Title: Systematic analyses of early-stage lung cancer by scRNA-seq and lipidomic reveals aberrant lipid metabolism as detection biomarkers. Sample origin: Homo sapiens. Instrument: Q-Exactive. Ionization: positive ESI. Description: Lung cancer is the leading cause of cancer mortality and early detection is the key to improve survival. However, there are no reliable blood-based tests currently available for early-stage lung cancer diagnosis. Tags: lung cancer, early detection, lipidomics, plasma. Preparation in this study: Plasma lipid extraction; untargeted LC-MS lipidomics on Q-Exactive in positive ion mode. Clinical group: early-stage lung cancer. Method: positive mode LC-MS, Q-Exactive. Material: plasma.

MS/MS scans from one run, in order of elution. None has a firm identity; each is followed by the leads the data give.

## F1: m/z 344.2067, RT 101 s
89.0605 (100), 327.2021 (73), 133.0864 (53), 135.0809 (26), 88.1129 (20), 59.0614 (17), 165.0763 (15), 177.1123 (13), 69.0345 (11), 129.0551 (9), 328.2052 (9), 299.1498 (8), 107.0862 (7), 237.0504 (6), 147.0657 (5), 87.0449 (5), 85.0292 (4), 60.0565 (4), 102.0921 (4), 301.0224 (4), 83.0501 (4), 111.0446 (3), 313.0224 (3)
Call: Low-mass fragments fit 107.0862 C8H11+, 89.0605 C4H9O2+, 88.1129 C5H14N+, 59.0614 C2H7N2+. No confident formula. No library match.

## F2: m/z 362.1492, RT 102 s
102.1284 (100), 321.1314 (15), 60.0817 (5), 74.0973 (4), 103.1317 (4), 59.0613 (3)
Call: Low-mass fragments fit 102.1284 C6H16N+. Formula candidates: C21H20N3O3+ (score 0.28, explains 78%). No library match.

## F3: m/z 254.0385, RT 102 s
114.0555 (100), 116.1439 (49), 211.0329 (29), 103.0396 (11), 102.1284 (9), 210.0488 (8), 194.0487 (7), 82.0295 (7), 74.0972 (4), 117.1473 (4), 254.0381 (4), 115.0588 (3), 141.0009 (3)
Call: Mass differences fit HNCO to 211.0329. Low-mass fragments fit 103.0396 C4H7O3+. No confident formula. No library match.

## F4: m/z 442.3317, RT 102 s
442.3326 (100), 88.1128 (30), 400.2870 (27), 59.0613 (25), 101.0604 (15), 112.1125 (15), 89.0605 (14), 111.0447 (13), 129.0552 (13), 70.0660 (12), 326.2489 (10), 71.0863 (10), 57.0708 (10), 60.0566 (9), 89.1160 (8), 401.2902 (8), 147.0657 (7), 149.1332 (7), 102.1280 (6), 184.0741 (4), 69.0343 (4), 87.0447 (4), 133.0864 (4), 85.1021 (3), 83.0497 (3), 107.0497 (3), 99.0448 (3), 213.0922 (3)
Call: Mass differences fit C3H6 to 400.2870. Low-mass fragments fit 149.1332 C11H17+, 112.1125 C7H14N+, 102.1280 C6H16N+, 89.0605 C4H9O2+, 88.1128 C5H14N+, 87.0447 C4H7O2+, 85.1021 C6H13+, 71.0863 C5H11+, 70.0660 C4H8N+, 59.0613 C2H7N2+, 57.0708 C4H9+. No confident formula. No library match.

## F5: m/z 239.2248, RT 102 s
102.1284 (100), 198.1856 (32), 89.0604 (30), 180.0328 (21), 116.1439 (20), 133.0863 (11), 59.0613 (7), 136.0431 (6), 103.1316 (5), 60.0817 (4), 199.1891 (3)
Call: Low-mass fragments fit 116.1439 C7H18N+, 102.1284 C6H16N+, 59.0613 C2H7N2+. No confident formula. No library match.

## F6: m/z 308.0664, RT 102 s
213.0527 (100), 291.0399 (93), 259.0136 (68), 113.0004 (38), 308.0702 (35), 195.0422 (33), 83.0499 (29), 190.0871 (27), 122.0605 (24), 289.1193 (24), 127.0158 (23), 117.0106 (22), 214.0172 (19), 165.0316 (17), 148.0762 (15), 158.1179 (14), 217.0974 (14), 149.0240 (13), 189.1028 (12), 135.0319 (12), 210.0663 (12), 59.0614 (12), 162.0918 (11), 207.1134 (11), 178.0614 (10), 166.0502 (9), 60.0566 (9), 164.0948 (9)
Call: Mass differences fit NH3 to 291.0399. Low-mass fragments fit 59.0614 C2H7N2+. Formula candidates: C13H16ClNNaO4+ (score 0.18, explains 88%). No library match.

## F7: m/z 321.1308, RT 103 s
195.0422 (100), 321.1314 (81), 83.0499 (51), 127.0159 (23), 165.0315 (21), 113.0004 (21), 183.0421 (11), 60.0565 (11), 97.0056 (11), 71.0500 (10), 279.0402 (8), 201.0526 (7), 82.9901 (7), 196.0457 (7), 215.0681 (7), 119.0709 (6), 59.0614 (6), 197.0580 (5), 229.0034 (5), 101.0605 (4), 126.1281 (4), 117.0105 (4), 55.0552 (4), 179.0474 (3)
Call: Low-mass fragments fit 119.0709 C5H11O3+, 59.0614 C2H7N2+. No confident formula. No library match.

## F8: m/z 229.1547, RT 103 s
229.1551 (100, C11H21N2O3+ precursor), 151.0995 (78, C9H13NO+•), 136.0760 (31, C8H10NO+ (C3H11NO2 lost)), 142.0866 (23, C7H12NO2+ (C4H9NO lost)), 117.0105 (13), 70.0660 (12, C4H8N+ (C7H13NO3 lost)), 165.0315 (12), 152.0710 (11, C8H10NO2+ (C3H11NO lost)), 167.0943 (11, C9H13NO2+•), 58.0661 (10, C3H8N+ (C8H13NO3 lost)), 100.0764 (4, C5H10NO+ (C6H11NO2 lost)), 147.0208 (4), 60.0817 (4, C3H10N+ (C8H11NO3 lost)), 88.1128 (3, C5H14N+ (C6H7NO3 lost)), 103.1317 (3), 166.0865 (3, C9H12NO2+ (C2H9NO lost)), 168.1020 (3), 83.0499 (3), 102.1283 (3), 98.0971 (3), 146.0299 (3), 102.0920 (2), 150.0909 (2), 121.0891 (2)
Call: Composition C11H21N2O3+; not identified further. This scan alone may not settle the call.
Possible structures for C11H20N2O3 [M]+ (probability): Tmap, CC(C(=O)N1CCCC1C(=O)[O-])[N+](C)(C)C: 14% | none of these: 86%

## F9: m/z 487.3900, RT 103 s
487.3909 (100, C30H51N2O3+ precursor), 445.3434 (23, C27H45N2O3+ (C3H6 lost)), 112.1126 (18, C7H14N+), 102.0921 (12, C5H12NO+), 59.0614 (10, C2H7N2+), 70.0660 (10, C4H8N+), 89.0604 (9), 88.1128 (9, C5H14N+), 446.3458 (7), 358.2754 (5, C23H36NO2+ (C7H15NO lost)), 99.0446 (4, C5H7O2+), 123.1174 (4, C9H15+), 227.0813 (4), 312.1619 (4), 73.0291 (4, C3H5O2+), 88.0765 (4, C4H10NO+), 60.0564 (3), 87.0448 (2, C4H7O2+), 100.0763 (2, C5H10NO+), 113.1161 (2), 80.9484 (2), 133.0863 (2), 327.2544 (1), 102.1285 (1, C6H16N+), 57.0706 (1, C4H9+), 376.2841 (1, C23H38NO3+ (C7H13N lost)), 107.0869 (1, C8H11+), 103.0394 (1, C4H7O3+)
Call: [M]+ of C30H51N2O3; best candidate, uncertain: C=CC[N+]1(C2CC3C4CCC5CC(O)C(N6CCOCC6)CC5(C)C4CCC3(C)C2O)CCCC1.
Possible structures for C30H51N2O3 [M]+ (probability): C=CC[N+]1(C2CC3C4CCC5CC(O)C(N6CCOCC6)CC5(C)C4CCC3(C)C2O)CCCC1: 68% | none of these: 32%

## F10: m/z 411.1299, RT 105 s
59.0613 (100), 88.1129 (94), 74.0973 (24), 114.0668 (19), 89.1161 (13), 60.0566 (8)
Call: Low-mass fragments fit 88.1129 C5H14N+, 74.0973 C4H12N+, 59.0613 C2H7N2+. Formula candidates: C20H19N4O6+ (score 0.20, explains 82%). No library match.

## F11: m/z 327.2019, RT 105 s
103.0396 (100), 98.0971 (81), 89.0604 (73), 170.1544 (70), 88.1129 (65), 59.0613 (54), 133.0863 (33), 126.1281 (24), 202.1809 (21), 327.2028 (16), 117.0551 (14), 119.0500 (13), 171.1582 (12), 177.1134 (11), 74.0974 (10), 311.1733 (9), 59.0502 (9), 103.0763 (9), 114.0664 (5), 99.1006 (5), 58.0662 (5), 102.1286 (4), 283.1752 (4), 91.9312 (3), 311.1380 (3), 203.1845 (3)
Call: Likely heptaethylene glycol, OCCOCCOCCOCCOCCOCCOCCO (C14H30O8, [M+H]+). Much of the strong signal is not assigned to this ion.

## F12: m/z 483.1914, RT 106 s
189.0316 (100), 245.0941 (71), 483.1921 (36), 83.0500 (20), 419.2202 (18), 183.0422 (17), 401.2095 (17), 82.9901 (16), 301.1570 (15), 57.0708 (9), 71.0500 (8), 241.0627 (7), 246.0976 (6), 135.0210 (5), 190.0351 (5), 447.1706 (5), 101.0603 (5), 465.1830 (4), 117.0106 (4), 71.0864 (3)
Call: Likely metal adduct ion.

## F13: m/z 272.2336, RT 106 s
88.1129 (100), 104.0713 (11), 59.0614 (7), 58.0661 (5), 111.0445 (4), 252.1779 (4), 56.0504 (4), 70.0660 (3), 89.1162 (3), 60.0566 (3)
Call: Low-mass fragments fit 104.0713 C4H10NO2+, 88.1129 C5H14N+, 59.0614 C2H7N2+. Formula candidates: C14H30N3O2+ (score 0.25, explains 79%). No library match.

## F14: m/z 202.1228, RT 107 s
98.0971 (100, C6H12N+ (C7H4O lost)), 202.1231 (85, C13H16NO+ precursor), 174.0917 (31, C11H12NO+ (C2H4 lost)), 170.1543 (30), 102.0920 (15, C5H12NO+ (C8H4 lost)), 74.0609 (15, C3H8NO+ (C10H8 lost)), 58.0661 (12, C3H8N+ (C10H8O lost)), 62.0610 (5, C2H8NO+ (C11H8 lost)), 123.1173 (3), 99.1003 (3)
Call: Best ion formula, uncertain: C13H16NO+. This scan alone may not settle the call.
Possible structures for C13H15NO [M+H]+ (probability): 6-ethoxy-2,4-dimethylquinoline, CCOc1ccc2nc(C)cc(C)c2c1: 24% | none of these: 76%

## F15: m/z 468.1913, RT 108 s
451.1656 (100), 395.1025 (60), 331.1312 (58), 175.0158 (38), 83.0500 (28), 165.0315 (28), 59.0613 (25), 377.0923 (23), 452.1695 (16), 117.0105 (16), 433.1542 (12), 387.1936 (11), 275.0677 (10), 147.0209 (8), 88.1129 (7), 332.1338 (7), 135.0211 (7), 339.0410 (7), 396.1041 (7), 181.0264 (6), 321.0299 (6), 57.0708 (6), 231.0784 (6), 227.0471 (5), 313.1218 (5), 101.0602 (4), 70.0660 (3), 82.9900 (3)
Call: Mass differences fit NH3 to 451.1656, H2O + NH3 to 433.1542. Low-mass fragments fit 88.1129 C5H14N+, 59.0613 C2H7N2+, 57.0708 C4H9+. Formula candidates: C20H30N5O6S+ (score 0.22, explains 93%). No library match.

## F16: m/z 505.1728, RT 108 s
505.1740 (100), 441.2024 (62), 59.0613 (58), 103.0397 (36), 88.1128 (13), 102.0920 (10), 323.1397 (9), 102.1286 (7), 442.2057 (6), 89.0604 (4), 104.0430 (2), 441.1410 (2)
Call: Low-mass fragments fit 103.0397 C4H7O3+, 102.1286 C6H16N+, 89.0604 C4H9O2+, 88.1128 C5H14N+, 59.0613 C2H7N2+. No confident formula. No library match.

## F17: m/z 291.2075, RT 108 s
126.1281 (100, C8H16N+ (C9H11NO2 lost)), 291.2072 (45, C17H27N2O2+ precursor), 213.0526 (16), 142.1230 (12, C8H16NO+ (C9H11NO lost)), 259.0135 (11), 113.0004 (11), 170.1178 (6, C9H16NO2+ (C8H11N lost)), 195.0421 (6), 83.0499 (6, C5H7O+), 127.1316 (6), 117.0105 (5), 165.0316 (3)
Call: Ion C17H27N2O2+, likely [M+H]+ of C17H26N2O2; structure open.

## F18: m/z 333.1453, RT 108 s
301.1188 (100, C16H17N2O4+ (CH4O lost)), 255.1131 (84, C15H15N2O2+ (C2H6O3 lost)), 333.1480 (79, C17H21N2O5+ precursor), 241.0973 (72, C14H13N2O2+ (C3H8O3 lost)), 283.1083 (61, C16H15N2O3+ (CH6O2 lost)), 72.0816 (29, C4H10N+), 59.0613 (24, C2H7N2+), 181.0231 (23), 227.1182 (17, C14H15N2O+ (C3H6O4 lost)), 226.0736 (16, C10H12NO5+ (C7H9N lost)), 74.0609 (16, C3H8NO+), 74.0973 (15, C4H12N+), 85.0291 (15, C4H5O2+), 240.0893 (15, C11H14NO5+ (C6H7N lost)), 56.0504 (15, C3H6N+), 116.1076 (13, C6H14NO+), 302.1211 (13), 255.0598 (12), 98.0971 (12, C6H12N+), 284.1122 (11), 242.1004 (9), 229.0971 (9, C13H13N2O2+ (C4H8O3 lost)), 256.1177 (9), 290.0979 (9), 97.0657 (8, C6H9O+), 88.1130 (8, C5H14N+), 213.1022 (8, C13H13N2O+ (C4H8O4 lost)), 113.0602 (7, C6H9O2+)
Call: Ion C17H21N2O5+, likely [M+H]+ of C17H20N2O5; structure open.

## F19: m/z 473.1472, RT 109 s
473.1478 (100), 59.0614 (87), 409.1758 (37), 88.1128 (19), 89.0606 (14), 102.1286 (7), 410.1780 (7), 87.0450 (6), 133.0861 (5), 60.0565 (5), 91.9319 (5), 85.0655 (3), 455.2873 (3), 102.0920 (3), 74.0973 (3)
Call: Low-mass fragments fit 102.1286 C6H16N+, 89.0606 C4H9O2+, 88.1128 C5H14N+, 87.0450 C4H7O2+, 59.0614 C2H7N2+. No confident formula. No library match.
